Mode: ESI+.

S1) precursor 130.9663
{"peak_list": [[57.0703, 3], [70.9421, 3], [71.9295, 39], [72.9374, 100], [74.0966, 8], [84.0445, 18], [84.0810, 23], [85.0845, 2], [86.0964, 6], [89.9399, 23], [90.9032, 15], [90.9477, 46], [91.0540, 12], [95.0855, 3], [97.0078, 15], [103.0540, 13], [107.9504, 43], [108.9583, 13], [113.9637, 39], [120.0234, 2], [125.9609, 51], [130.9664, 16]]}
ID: Likely inorganic or metal-containing ion. (p = 0.80). Retention time: 1.0 min.

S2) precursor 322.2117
{"peak_list": [[70.0655, 7, "C4H8N+"], [84.0809, 53, "C5H10N+"], [86.0966, 8, "C5H12N+"], [123.0915, 9, "C7H11N2+"], [130.0867, 57, "C6H12NO2+"], [149.1599, 5], [186.0781, 7], [200.1287, 9, "C10H18NO3+"], [240.3006, 5], [322.2129, 100, "precursor"]]}
ID: Best ion formula, uncertain: C17H28N3O3+. (p = 0.69). Retention time: 1.0 min.

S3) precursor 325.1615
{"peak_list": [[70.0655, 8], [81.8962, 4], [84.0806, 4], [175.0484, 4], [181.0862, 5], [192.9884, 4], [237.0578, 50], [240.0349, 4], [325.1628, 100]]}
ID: By mass alone: 84.0806 C5H10N+, 70.0655 C4H8N+. Possible markers: 70.0655 (proline immonium). Retention time: 1.1 min.

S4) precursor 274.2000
{"peak_list": [[70.0653, 7, "C4H8N+"], [84.0808, 9, "C5H10N+"], [116.1068, 10, "C6H14NO+"], [171.1125, 7], [171.9422, 5], [172.8263, 5], [192.1037, 5], [196.1701, 7, "C12H22NO+ loss of C2H6O3"], [256.1916, 24, "C14H26NO3+ loss of H2O"], [274.2020, 100, "precursor"]]}
ID: Best ion formula, uncertain: C14H28NO4+. This scan alone may not settle the call. (p = 0.75). Retention time: 1.1 min.

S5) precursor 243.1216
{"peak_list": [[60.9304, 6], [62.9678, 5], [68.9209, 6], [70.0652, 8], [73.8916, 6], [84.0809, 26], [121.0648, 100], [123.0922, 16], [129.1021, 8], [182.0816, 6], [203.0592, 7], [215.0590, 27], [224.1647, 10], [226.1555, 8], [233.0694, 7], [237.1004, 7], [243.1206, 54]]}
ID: By mass alone: 123.0922 C7H11N2+, 121.0648 C8H9O+, 84.0809 C5H10N+, 70.0652 C4H8N+. Possible markers: 84.0809 (lysine or pipecolate immonium). Retention time: 1.1 min.

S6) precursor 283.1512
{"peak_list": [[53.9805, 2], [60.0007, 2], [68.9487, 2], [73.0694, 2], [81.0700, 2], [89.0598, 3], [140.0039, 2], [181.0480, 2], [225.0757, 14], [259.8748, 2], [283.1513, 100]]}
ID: By mass alone: 89.0598 C4H9O2+, 81.0700 C6H9+. Possible markers: 89.0598 (polyethylene glycol unit). Retention time: 1.2 min.

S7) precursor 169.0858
{"peak_list": [[55.0548, 8, "C4H7+"], [56.9652, 5], [67.0545, 5, "C5H7+"], [71.0492, 8, "C4H7O+ loss of C5H6O2"], [74.0603, 20], [79.0545, 7, "C6H7+ loss of C3H6O3"], [81.0340, 6, "C5H5O+ loss of C4H8O2"], [81.0700, 33, "C6H9+ loss of C3H4O3"], [85.0285, 48, "C4H5O2+ loss of C5H8O"], [95.0493, 10, "C6H7O+ loss of C3H6O2"], [95.0854, 41, "C7H11+ loss of C2H2O3"], [99.0441, 11, "C5H7O2+ loss of C4H6O"], [105.0696, 23, "C8H9+ loss of CH2O2 + H2O"], [109.0286, 12, "C6H5O2+ loss of C3H8O"], [109.0647, 53, "C7H9O+ loss of C2H4O2"], [111.0439, 39, "C6H7O2+ loss of C3H6O"], [115.9802, 5], [123.0443, 6, "C7H7O2+ loss of C2H6O"], [123.0803, 64, "C8H11O+ loss of CH2O2"], [124.0755, 23], [125.0596, 9, "C7H9O2+ loss of C2H4O"], [127.0751, 8, "C7H11O2+ loss of C2H2O"], [128.9505, 36], [133.0649, 27, "C9H9O+ loss of 2 H2O"], [141.0548, 35, "C7H9O3+ loss of C2H4"], [141.0910, 21, "C8H13O2+ loss of CO"], [146.9610, 30], [148.8495, 5], [151.0393, 8], [151.0751, 45, "C9H11O2+ loss of H2O"], [155.0579, 11], [169.0860, 100, "precursor"]]}
ID: Likely formula C9H12O3 ([M+H]+, ion C9H13O3+). (p = 0.85). Retention time: 1.2 min.
Possible structures for C9H12O3 [M+H]+ (probability): Epoxyoxophorone, CC1(C)CC(=O)C2OC2(C)C1=O (41%) | none of these (59%)

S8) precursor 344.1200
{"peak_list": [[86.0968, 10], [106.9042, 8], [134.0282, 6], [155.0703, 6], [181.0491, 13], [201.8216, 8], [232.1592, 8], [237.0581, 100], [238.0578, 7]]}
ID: By mass alone: 155.0703 C8H11O3+, 86.0968 C5H12N+. Retention time: 1.2 min.

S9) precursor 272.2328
{"peak_list": [[72.0813, 7, "C4H10N+"], [84.0807, 9, "C5H10N+"], [100.0757, 100, "C5H10NO+"], [147.0438, 7], [156.1384, 8, "C9H18NO+"], [174.0412, 6], [195.8449, 6], [272.2327, 74, "precursor"]]}
ID: Likely formula C14H29N3O2 ([M+H]+, ion C14H30N3O2+). (p = 0.79). Retention time: 1.2 min.
Possible structures for C14H29N3O2 [M+H]+ (probability): CCCCC(=O)NCCCCNCCCNC(C)=O (in silico) (17%) | CCC(C)C(=O)NCCCCNCCCNC(C)=O (in silico) (3%) | none of these (80%)

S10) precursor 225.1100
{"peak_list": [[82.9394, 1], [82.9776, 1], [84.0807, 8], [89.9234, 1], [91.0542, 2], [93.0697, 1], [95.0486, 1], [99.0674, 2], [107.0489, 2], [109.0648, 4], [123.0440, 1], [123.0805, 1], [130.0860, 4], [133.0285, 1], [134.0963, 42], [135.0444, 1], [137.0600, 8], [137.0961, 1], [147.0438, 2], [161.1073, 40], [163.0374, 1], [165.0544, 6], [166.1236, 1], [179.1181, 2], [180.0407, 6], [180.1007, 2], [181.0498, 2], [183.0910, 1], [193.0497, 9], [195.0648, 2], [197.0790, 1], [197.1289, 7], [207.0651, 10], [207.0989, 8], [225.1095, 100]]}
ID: Losses from the precursor: H2O to 207.0989. By mass alone: 161.1073 C10H13N2+, 134.0963 C9H12N+, 130.0860 C6H12NO2+, 84.0807 C5H10N+. Possible markers: 84.0807 (lysine or pipecolate immonium). Retention time: 1.2 min.

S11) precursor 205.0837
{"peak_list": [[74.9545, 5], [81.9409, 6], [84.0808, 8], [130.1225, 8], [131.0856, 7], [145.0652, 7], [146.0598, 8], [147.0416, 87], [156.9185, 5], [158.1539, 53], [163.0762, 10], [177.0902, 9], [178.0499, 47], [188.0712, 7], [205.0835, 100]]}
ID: Best ion formula, uncertain: C10H14NaO3+. This scan alone may not settle the call. Retention time: 1.2 min.

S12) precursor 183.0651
{"peak_list": [[60.0280, 3], [71.0496, 7, "C4H7O+"], [81.0699, 5, "C6H9+"], [83.0494, 5, "C5H7O+"], [84.0809, 4], [91.0547, 4], [93.0697, 5, "C7H9+ loss of C2H2O4"], [95.0491, 21, "C6H7O+ loss of C3H4O3"], [95.0854, 7, "C7H11+ loss of C2O4"], [97.0650, 6, "C6H9O+ loss of C3H2O3"], [99.0438, 6, "C5H7O2+ loss of C4H4O2"], [108.9511, 3], [109.0649, 8, "C7H9O+ loss of C2H2O3"], [119.0492, 5, "C8H7O+ loss of CH2O2 + H2O"], [123.0443, 32, "C7H7O2+ loss of C2H4O2"], [123.0806, 24], [125.0233, 20, "C6H5O3+ loss of C3H6O"], [129.0200, 4], [136.0753, 8], [136.0845, 5], [137.0598, 100, "C8H9O2+ loss of CH2O2"], [137.0963, 15], [138.0542, 4], [138.0634, 7], [147.0804, 4], [165.0546, 99, "C9H9O3+ loss of H2O"], [165.0913, 7], [183.0654, 47, "precursor"]]}
ID: [M+H]+ of C9H10O4; best candidate, uncertain: 3,5-Dihydroxyphenylpropionoic acid, O=C(O)CCc1cc(O)cc(O)c1. (p = 0.57). Retention time: 1.2 min.
Possible structures for C9H10O4 [M+H]+ (probability): 3,5-Dihydroxyphenylpropionoic acid, O=C(O)CCc1cc(O)cc(O)c1 (57%) | none of these (43%)

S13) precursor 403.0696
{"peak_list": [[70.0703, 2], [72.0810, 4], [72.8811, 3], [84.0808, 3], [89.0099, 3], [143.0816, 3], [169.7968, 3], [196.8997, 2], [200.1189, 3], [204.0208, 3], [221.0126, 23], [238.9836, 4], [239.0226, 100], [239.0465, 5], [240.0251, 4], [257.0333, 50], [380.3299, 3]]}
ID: Tentative formulas, best first: C17H15N4O6S+, score 0.19. Retention time: 1.2 min.

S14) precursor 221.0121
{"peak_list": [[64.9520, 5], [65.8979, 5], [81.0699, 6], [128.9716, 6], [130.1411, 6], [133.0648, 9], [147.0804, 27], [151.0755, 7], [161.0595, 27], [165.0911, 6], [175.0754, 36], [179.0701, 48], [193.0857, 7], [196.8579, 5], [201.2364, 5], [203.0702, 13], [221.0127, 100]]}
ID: By mass alone: 81.0699 C6H9+. Retention time: 1.2 min.

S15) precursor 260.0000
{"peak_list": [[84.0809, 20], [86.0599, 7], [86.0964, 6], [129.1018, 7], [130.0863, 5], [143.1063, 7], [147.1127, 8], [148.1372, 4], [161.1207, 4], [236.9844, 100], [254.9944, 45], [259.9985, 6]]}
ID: Unknown. Retention time: 1.2 min.

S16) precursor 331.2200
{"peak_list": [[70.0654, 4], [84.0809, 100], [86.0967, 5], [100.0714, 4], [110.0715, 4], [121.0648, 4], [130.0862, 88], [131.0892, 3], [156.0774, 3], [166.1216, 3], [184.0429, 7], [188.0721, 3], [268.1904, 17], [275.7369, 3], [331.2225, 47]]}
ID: By mass alone: 130.0862 C6H12NO2+, 84.0809 C5H10N+. Possible markers: 84.0809 (lysine or pipecolate immonium). Retention time: 1.3 min.

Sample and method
Source: Homo sapiens
Acquired on: Q Exactive
Treatment: sleep restriction/sleep loss
Time: visit 1
Method: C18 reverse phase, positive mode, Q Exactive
Material: stool
Extract: ethanol-water (9:1)
Project: ONR Primary - Stool
Tags: metabolomics, GNPS, Humans, Sleep
